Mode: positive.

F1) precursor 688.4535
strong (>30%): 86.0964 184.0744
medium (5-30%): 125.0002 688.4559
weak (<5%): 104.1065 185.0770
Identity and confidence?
Peaks explained: 104.1065 C5H14NO+, 86.0964 C5H12N+. Ion formula probably C36H67NO9P+. Class: Glycerophospholipids. Estimated probability 0.88. Eluted at 3.7 min.

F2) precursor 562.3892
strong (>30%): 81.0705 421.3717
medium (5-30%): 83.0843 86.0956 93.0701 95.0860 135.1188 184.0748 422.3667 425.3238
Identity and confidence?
Precursor loses C2H8NO4P to 421.3717. Peaks explained: 422.3667 C26H48NO3+, 421.3717 C27H49O3+, 95.0860 C7H11+, 93.0701 C7H9+, 86.0956 C5H12N+, 81.0705 C6H9+. Ion formula probably C29H57NO7P+. Estimated probability 0.75. Eluted at 3.7 min.

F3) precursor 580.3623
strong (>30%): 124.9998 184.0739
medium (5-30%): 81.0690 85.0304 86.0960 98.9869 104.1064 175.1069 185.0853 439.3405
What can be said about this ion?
Precursor loses C2H8NO4P to 439.3405. Ion formula probably C28H55NO9P+. Class: Glycerophospholipids. Estimated probability 0.58. Eluted at 3.7 min.

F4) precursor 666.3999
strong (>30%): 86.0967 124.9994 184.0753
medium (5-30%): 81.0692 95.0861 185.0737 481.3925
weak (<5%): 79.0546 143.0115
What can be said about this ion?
Main product ions: 481.3925 C29H53O5+, 95.0861 C7H11+, 86.0967 C5H12N+. A weak lead: PS 26:1;O, C32H60NO11P, [M+H]+. Estimated probability 0.72. Eluted at 3.7 min.

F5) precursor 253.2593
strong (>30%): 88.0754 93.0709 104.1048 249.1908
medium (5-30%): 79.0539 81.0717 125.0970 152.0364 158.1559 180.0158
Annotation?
Unknown. Eluted at 3.7 min.

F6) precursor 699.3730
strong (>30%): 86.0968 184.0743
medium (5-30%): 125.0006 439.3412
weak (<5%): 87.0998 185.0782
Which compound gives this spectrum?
Fragments with one fitting formula: 86.0968 C5H12N+. Tentative formulas, best first: C41H49F2N4O4+ (score 0.35, explains 96%); C44H48FN4O3+ (score 0.33, explains 96%); C38H50F3N4O5+ (score 0.32, explains 96%). Eluted at 3.7 min.

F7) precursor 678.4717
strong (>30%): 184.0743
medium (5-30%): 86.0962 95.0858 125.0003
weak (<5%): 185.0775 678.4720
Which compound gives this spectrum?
Main product ions: 95.0858 C7H11+, 86.0962 C5H12N+. Likely formula C35H68NO9P ([M+H]+, ion C35H69NO9P+). Estimated probability 0.82. Eluted at 3.7 min.

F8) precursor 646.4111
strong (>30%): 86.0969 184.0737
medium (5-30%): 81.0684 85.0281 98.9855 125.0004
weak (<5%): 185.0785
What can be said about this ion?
Ion formula probably C33H61NO9P+. Estimated probability 0.51. Eluted at 3.7 min.

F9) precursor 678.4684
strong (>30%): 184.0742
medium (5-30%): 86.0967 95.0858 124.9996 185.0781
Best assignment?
Likely formula C35H68NO9P ([M+H]+, ion C35H69NO9P+). Estimated probability 0.83. Eluted at 3.7 min.

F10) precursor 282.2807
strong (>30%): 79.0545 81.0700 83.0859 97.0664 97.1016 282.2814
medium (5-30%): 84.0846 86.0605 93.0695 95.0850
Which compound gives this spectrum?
Fragment formulas: 97.1016 C7H13+, 97.0664 C6H9O+, 93.0695 C7H9+, 83.0859 C6H11+, 81.0700 C6H9+, 79.0545 C6H7+. Composition C18H36NO+; not identified further. Estimated probability 1.00. Eluted at 3.8 min.

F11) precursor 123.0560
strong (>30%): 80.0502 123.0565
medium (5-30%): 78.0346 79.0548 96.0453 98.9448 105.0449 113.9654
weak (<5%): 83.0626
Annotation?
Precursor loses HCN to 96.0453, HNCO to 80.0502, CH3NO to 78.0346. [M+H]+ of C6H6N2O, probably Nicotinamide, NC(=O)c1cccnc1. This scan alone may not settle the call. Estimated probability 0.83. Eluted at 3.8 min.
Chance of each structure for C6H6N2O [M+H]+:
Nicotinamide, NC(=O)c1cccnc1, p=0.83
not listed, p=0.17

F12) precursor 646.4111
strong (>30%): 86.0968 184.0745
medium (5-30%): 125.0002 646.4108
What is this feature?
Ion formula probably C33H61NO9P+. Estimated probability 0.51. Eluted at 3.8 min.

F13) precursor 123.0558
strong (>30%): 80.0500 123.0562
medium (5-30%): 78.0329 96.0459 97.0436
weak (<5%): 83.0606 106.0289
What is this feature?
Precursor loses HCN to 96.0459, HNCO to 80.0500. [M+H]+ of C6H6N2O, probably Nicotinamide, NC(=O)c1cccnc1. Estimated probability 0.89. Eluted at 3.8 min.
Chance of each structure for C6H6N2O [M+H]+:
Nicotinamide, NC(=O)c1cccnc1, p=0.89
not listed, p=0.11

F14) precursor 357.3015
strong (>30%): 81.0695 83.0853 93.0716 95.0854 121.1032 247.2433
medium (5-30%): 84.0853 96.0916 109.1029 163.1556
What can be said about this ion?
Main product ions: 95.0854 C7H11+, 81.0695 C6H9+. Likely formula C21H40O4 ([M+H]+, ion C21H41O4+). Estimated probability 0.83. Eluted at 3.8 min.

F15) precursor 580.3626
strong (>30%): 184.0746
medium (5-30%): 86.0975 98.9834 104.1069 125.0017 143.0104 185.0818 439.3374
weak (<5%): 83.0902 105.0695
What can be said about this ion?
Ion formula probably C28H55NO9P+. Estimated probability 0.87. Eluted at 3.8 min.

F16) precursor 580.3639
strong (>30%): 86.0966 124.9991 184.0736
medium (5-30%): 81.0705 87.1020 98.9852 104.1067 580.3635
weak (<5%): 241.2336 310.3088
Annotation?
Peaks explained: 104.1067 C5H14NO+, 98.9852 H4O4P+, 86.0966 C5H12N+, 81.0705 C6H9+. Likely formula C28H54NO9P ([M+H]+, ion C28H55NO9P+). Estimated probability 0.83. Eluted at 3.9 min.

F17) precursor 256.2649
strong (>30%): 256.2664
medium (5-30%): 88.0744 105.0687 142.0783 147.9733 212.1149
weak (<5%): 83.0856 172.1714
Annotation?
Fragment formulas: 88.0744 C4H10NO+, 83.0856 C6H11+. Ion formula probably C16H34NO+. Eluted at 3.9 min.

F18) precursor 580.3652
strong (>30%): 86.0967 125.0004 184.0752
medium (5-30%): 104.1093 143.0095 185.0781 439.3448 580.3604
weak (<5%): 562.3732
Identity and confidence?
Ion formula probably C28H55NO9P+. Class: Glycerophospholipids. This scan alone may not settle the call. Estimated probability 0.85. Eluted at 3.9 min.

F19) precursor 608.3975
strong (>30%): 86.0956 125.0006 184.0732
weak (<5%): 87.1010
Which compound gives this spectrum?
A weak lead: PC 22:1;O, C30H58NO9P, [M+H]+. Estimated probability 0.62. Eluted at 3.9 min.

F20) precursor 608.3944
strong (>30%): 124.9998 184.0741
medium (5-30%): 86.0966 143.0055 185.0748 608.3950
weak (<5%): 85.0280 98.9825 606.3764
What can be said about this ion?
A weak lead: PC 22:1;O, C30H58NO9P, [M+H]+. Estimated probability 0.62. Eluted at 3.9 min.

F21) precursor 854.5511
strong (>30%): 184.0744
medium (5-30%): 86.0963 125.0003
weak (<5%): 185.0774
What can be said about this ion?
A weak lead: PC 38:6;O3, C46H80NO11P, [M+H]+. Estimated probability 0.64. Eluted at 3.9 min.

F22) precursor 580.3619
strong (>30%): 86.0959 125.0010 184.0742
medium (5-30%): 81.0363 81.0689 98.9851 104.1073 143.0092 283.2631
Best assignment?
Likely formula C28H54NO9P ([M+H]+, ion C28H55NO9P+). This scan alone may not settle the call. Estimated probability 0.81. Eluted at 4.0 min.

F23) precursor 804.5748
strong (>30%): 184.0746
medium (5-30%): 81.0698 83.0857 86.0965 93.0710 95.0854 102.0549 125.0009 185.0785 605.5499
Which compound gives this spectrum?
Fragment formulas: 102.0549 C4H8NO2+, 86.0965 C5H12N+. Ion formula probably C43H83NO10P+. Estimated probability 0.54. Eluted at 4.0 min.
Chance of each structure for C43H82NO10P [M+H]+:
CCCCCCCCC=CCCCCCCCC(=O)OC(COC(=O)CCCCCCCCCCCCCCCCC)COP(=O)(O)OCCNCC(=O)O, p=0.15
not listed, p=0.85

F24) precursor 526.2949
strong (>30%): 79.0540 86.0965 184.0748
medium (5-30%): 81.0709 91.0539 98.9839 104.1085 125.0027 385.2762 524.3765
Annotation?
Precursor loses C2H8NO4P to 385.2762. Assigned ions: 104.1085 C5H14NO+, 98.9839 H4O4P+, 91.0539 C7H7+, 86.0965 C5H12N+, 81.0709 C6H9+, 79.0540 C6H7+. Ion formula probably C27H45NO7P+. Estimated probability 0.52. Eluted at 4.0 min.

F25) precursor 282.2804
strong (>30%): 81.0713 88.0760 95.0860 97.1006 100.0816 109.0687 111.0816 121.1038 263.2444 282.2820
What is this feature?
Ion formula probably C18H36NO+. Eluted at 4.0 min.

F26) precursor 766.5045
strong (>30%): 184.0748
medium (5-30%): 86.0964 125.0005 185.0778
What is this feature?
A weak lead: PC 34:6;O, C42H72NO9P, [M+H]+. Estimated probability 0.67. Eluted at 4.0 min.

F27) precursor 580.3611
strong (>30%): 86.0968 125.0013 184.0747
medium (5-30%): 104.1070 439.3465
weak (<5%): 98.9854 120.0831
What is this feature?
Ion formula probably C28H55NO9P+. Class: Glycerophospholipids. Estimated probability 0.87. Eluted at 4.1 min.

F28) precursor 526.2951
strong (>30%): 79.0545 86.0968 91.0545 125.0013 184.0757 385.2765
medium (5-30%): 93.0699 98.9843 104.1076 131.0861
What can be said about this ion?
Precursor loses C2H8NO4P to 385.2765. Ion formula probably C27H45NO7P+. Estimated probability 0.52. Eluted at 4.1 min.

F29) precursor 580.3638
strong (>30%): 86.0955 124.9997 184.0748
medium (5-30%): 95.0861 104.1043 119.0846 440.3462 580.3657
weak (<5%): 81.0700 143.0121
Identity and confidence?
Likely formula C28H54NO9P ([M+H]+, ion C28H55NO9P+). Estimated probability 0.82. Eluted at 4.1 min.

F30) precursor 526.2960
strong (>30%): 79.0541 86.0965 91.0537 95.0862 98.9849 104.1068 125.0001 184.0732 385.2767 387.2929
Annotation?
Precursor loses C2H8NO4P to 385.2767. Ion formula probably C27H45NO7P+. Estimated probability 0.52. Eluted at 4.1 min.

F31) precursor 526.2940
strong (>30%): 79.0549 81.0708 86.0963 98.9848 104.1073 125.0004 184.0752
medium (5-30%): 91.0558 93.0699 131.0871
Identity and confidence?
Fragment formulas: 104.1073 C5H14NO+, 86.0963 C5H12N+, 81.0708 C6H9+, 79.0549 C6H7+. Ion formula probably C27H45NO7P+. Estimated probability 0.52. Eluted at 4.1 min.

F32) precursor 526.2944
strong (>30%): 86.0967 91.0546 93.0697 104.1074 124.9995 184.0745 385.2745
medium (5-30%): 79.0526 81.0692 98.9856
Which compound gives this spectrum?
Precursor loses C2H8NO4P to 385.2745. Ion formula probably C27H45NO7P+. Estimated probability 0.52. Eluted at 4.2 min.

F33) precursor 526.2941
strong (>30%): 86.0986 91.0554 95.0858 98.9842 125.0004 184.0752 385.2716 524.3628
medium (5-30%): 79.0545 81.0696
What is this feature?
Precursor loses C2H8NO4P to 385.2716. Ion formula probably C27H45NO7P+. Estimated probability 0.52. Eluted at 4.2 min.

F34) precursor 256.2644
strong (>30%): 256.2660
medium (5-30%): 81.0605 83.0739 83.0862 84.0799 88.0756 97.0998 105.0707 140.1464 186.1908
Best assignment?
Fragments: 97.0998 C7H13+, 84.0799 C5H10N+, 83.0862 C6H11+. Likely formula C16H33NO ([M+H]+, ion C16H34NO+). Eluted at 4.2 min.

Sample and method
Instrument: maXis
Run type: pooled QC
Data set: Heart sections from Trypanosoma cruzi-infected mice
